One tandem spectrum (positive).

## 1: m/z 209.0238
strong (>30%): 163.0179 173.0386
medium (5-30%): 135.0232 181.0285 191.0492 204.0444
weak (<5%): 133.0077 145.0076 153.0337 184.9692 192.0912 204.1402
Formula: undetermined. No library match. Observed at 1.5 min.

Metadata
Study organism: Bacteria
Instrument: LTQ Orbitrap
Study design: Spore-forming bacteria isolated from marine sediments were fermented and their ethyl acetate extracts profiled by LC-HRMS/MS. Molecular networking was used to compare secondary metabolite production between isolation locations and strains, with medium blanks as controls.
Medium: ISP-2 broth with sea salt
Material: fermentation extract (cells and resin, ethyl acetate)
Strain: isolate KP056
Method: LTQ Orbitrap positive mode
Title: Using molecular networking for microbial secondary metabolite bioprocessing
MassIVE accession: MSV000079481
